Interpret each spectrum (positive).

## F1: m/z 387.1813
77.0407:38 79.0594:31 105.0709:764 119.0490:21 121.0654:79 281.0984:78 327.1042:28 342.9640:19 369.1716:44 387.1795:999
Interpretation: Likely formula C22H26O6 ([M+H]+, ion C22H27O6+). This scan alone may not settle the call. Estimated probability 0.79. tR 0.5 min.
Fragment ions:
  105.0709 C8H9+
  121.0654 C8H9O+
  369.1716 C22H25O5+ (loss of H2O)
  387.1795 precursor
Candidates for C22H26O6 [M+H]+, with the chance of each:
  Cc1ccc(C2OC3COC(c4ccc(C)cc4)OC3C(C(O)CO)O2)cc1: 0.43
  Cc1ccc(COC2OC3COC(c4ccc(C)cc4)OC3C(O)C2O)cc1: 0.03
  other: 0.54

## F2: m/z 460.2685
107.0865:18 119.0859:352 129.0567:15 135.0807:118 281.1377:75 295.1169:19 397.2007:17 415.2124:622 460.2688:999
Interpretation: Ion formula probably C26H38NO6+. Estimated probability 0.59. tR 0.5 min.
Fragment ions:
  119.0859 C9H11+
  135.0807 C9H11O+
  415.2124 C24H31O6+ (loss of C2H7N)
  460.2688 precursor

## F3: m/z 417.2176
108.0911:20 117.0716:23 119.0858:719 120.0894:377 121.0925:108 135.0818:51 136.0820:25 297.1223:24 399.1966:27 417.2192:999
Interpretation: Small ions: 135.0818 C9H11O+, 119.0858 C9H11+. No formula scored well. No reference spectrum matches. tR 0.6 min.

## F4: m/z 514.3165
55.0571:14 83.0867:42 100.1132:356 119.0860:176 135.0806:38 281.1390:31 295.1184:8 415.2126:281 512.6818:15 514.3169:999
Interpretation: Candidate ion formulas, none certain: C30H44NO6+ (88% of fragment height). Under C30H44NO6+: assigned ions: 415.2126 C24H31O6+, 281.1390 C15H21O5+, 135.0806 C9H11O+, 119.0860 C9H11+, 100.1132 C6H14N+, 83.0867 C6H11+. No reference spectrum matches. tR 0.7 min.

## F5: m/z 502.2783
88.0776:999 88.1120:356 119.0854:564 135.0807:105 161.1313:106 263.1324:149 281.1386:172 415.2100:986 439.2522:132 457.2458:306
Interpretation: Small ions: 119.0854 C9H11+, 88.1120 C5H14N+. No formula scored well. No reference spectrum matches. tR 0.9 min.

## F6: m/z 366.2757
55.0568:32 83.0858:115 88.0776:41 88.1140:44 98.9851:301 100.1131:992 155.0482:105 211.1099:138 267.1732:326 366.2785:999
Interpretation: Ion formula probably C18H41NO4P+. Estimated probability 0.69. tR 1.0 min.
Fragment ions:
  83.0858 C6H11+
  98.9851 H4O4P+
  100.1131 C6H14N+
  155.0482 C4H12O4P+
  211.1099 C8H20O4P+
  267.1732 C12H28O4P+ (loss of C6H13N)
  366.2785 precursor

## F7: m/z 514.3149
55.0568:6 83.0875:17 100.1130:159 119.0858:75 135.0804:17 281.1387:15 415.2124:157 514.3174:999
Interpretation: Candidate ion formulas, none certain: C30H44NO6+ (87% of fragment height); C23H49NO9P+ (87% of fragment height). Under C30H44NO6+: peaks explained: 415.2124 C24H31O6+, 281.1387 C15H21O5+, 135.0804 C9H11O+, 119.0858 C9H11+, 100.1130 C6H14N+. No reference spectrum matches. tR 1.0 min.

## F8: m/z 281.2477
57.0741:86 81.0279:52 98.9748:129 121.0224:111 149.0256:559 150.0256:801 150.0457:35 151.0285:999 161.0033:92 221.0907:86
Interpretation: Ion formula probably C18H33O2+. This scan alone may not settle the call. Much of the strong signal is not assigned to this ion. tR 1.1 min.

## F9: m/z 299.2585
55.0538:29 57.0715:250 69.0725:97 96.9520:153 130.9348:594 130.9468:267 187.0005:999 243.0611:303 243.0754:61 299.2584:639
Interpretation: The ion is C18H35O3+. This scan alone may not settle the call. Much of the strong signal is not assigned to this ion. tR 1.1 min.

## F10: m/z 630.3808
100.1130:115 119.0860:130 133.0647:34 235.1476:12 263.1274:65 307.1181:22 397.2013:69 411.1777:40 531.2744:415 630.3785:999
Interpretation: Small ions: 119.0860 C9H11+, 100.1130 C6H14N+. No formula scored well. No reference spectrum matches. tR 2.0 min.

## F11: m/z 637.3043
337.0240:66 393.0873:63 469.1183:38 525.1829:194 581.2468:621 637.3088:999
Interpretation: Ion formula probably C33H51O8P2+. This ion alone may not settle the call. Estimated probability 0.76. tR 2.5 min.
Fragment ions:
  337.0240 C11H15O8P2+
  393.0873 C15H23O8P2+
  469.1183 C21H27O8P2+
  525.1829 C25H35O8P2+
  581.2468 C29H43O8P2+ (loss of C4H8)
  637.3088 precursor

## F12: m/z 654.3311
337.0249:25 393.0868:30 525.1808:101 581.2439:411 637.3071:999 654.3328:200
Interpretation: [M+NH4]+ of C33H50O8P2; best candidate, uncertain: CC(C)(C)c1ccc(OP2(=O)OCC3(CO2)COP(=O)(Oc2ccc(C(C)(C)C)cc2C(C)(C)C)OC3)c(C(C)(C)C)c1. Estimated probability 0.63. tR 2.7 min.
Fragment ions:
  525.1808 C25H35O8P2+
  581.2439 C29H43O8P2+ (loss of C4H11N)
  637.3071 C33H51O8P2+ (loss of NH3)
  654.3328 precursor
Candidates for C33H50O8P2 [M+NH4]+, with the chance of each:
  CC(C)(C)c1ccc(OP2(=O)OCC3(CO2)COP(=O)(Oc2ccc(C(C)(C)C)cc2C(C)(C)C)OC3)c(C(C)(C)C)c1: 0.63
  other: 0.37

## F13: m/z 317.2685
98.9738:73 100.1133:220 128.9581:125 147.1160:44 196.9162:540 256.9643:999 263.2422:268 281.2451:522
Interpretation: The ion is C18H37O4+. This scan alone may not settle the call. Much of the strong signal is not assigned to this ion. tR 2.7 min.

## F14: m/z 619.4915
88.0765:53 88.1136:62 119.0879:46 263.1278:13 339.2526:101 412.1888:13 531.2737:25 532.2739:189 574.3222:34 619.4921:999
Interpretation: Ion formula probably C36H68NaO6+. This scan alone may not settle the call. tR 3.0 min.

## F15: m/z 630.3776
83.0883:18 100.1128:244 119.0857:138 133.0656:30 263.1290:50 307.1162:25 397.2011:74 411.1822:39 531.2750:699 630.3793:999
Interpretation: Small ions: 119.0857 C9H11+, 100.1128 C6H14N+. Candidate ion formulas, none certain: C32H57NO9P+ (95% of fragment height). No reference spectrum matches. tR 3.0 min.

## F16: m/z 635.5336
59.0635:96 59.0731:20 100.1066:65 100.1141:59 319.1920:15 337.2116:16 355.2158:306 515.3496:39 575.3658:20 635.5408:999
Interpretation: Ion formula probably C38H71N2O5+. This ion alone may not settle the call. tR 3.0 min.

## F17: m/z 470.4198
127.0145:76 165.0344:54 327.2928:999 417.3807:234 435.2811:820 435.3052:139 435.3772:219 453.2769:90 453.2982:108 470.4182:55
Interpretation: The ion is C28H56NO4+. This scan alone may not settle the call. Much of the strong signal is not assigned to this ion. tR 3.1 min.

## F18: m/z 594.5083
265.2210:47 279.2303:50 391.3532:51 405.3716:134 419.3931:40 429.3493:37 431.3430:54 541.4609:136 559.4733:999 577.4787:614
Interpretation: Ion formula probably C36H68NO5+. This ion alone may not settle the call. Estimated probability 0.76. tR 3.2 min.
Fragment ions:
  541.4609 C36H61O3+ (loss of 2 H2O + NH3)
  559.4733 C36H63O4+ (loss of H2O + NH3)

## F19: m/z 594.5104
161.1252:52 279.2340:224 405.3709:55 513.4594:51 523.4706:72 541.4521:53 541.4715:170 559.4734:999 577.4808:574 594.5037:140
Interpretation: Ion formula probably C36H68NO5+. This ion alone may not settle the call. Estimated probability 0.54. tR 3.5 min.
Fragment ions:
  279.2340 C18H31O2+
  559.4734 C36H63O4+ (loss of H2O + NH3)

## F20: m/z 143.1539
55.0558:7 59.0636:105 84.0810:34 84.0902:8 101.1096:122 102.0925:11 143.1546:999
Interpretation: Ion formula probably C8H19N2+. This scan alone may not settle the call. tR 3.5 min.

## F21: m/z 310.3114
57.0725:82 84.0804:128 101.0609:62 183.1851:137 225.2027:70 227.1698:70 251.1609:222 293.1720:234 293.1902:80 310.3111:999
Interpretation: Ion formula probably C20H40NO+. May be an in-source fragment. tR 3.8 min.

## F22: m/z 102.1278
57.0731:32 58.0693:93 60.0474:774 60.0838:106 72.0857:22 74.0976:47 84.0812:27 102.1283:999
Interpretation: Ion formula probably C6H16N+. tR 3.9 min.

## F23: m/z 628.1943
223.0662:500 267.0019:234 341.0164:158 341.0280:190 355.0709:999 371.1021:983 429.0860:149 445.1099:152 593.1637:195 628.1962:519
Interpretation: Likely siloxane background ion. Estimated probability 0.95. tR 4.0 min.

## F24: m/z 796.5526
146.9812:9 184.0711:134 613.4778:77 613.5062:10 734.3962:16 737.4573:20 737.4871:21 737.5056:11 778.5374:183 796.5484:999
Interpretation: Ion formula probably C44H79NO9P+. Estimated probability 0.58. tR 4.5 min.
Fragment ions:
  613.4778 C39H66O3P+
  778.5374 C44H77NO8P+ (loss of H2O)
  796.5484 precursor

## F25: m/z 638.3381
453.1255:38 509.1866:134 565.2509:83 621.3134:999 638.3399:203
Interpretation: Ion formula probably C33H54NO7P2+. Estimated probability 0.59. tR 4.6 min.
Fragment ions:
  509.1866 C25H35O7P2+
  565.2509 C29H43O7P2+ (loss of C4H11N)
  621.3134 C33H51O7P2+ (loss of NH3)
  638.3399 precursor
Candidates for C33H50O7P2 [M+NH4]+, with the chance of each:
  CC(C)(C)c1ccc(OP2OCC3(CO2)COP(=O)(Oc2ccc(C(C)(C)C)cc2C(C)(C)C)OC3)c(C(C)(C)C)c1: 0.39
  other: 0.61

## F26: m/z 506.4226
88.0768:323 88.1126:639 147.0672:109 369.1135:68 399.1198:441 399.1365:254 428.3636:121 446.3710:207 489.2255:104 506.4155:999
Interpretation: Small ions: 88.1126 C5H14N+, 88.0768 C4H10NO+. No formula scored well. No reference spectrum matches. tR 4.9 min.

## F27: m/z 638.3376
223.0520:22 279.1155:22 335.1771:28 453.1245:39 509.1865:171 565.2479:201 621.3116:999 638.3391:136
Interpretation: Ion formula probably C33H54NO7P2+. Estimated probability 0.59. tR 4.9 min.
Fragment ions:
  509.1865 C25H35O7P2+
  565.2479 C29H43O7P2+ (loss of C4H11N)
  621.3116 C33H51O7P2+ (loss of NH3)
  638.3391 precursor
Candidates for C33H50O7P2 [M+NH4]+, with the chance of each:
  CC(C)(C)c1ccc(OP2OCC3(CO2)COP(=O)(Oc2ccc(C(C)(C)C)cc2C(C)(C)C)OC3)c(C(C)(C)C)c1: 0.39
  other: 0.61

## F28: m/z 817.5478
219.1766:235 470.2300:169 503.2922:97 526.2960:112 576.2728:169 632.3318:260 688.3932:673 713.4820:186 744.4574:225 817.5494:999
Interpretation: Ion formula probably C48H73N4O7+. This scan alone may not settle the call. tR 5.0 min.

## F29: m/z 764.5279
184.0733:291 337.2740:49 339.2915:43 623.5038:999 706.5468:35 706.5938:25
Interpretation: The ion is C43H75NO8P+. tR 6.0 min.

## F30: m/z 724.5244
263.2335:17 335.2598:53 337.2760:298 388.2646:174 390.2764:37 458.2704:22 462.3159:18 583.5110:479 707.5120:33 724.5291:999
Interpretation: A weak lead: PE O-36:5, C41H74NO7P, [M+H]+. Estimated probability 0.58. tR 6.4 min.
Fragment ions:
  335.2598 C21H35O3+
  337.2760 C21H37O3+
  390.2764 C20H41NO4P+
  458.2704 C23H41NO6P+
  583.5110 C39H67O3+
  724.5291 precursor

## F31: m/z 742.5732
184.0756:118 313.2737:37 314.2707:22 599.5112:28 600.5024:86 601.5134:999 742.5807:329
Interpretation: Likely formula C42H80NO7P ([M+H]+, ion C42H81NO7P+). This scan alone may not settle the call. Estimated probability 0.79. tR 6.4 min.
Fragment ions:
  184.0756 C12H10NO+
  742.5807 precursor

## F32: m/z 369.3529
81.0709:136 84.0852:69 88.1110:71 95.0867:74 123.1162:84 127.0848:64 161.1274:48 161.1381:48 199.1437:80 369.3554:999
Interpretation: Ion formula probably C27H45+. This scan alone may not settle the call. tR 8.4 min.

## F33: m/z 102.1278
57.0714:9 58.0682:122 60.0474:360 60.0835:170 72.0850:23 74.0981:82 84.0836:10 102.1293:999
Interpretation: Ion formula probably C6H16N+. tR 8.4 min.

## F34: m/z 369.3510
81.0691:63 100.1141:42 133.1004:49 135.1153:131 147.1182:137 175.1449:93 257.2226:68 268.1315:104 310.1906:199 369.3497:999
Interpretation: Small ions: 147.1182 C11H15+. No formula scored well. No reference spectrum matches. tR 8.5 min.

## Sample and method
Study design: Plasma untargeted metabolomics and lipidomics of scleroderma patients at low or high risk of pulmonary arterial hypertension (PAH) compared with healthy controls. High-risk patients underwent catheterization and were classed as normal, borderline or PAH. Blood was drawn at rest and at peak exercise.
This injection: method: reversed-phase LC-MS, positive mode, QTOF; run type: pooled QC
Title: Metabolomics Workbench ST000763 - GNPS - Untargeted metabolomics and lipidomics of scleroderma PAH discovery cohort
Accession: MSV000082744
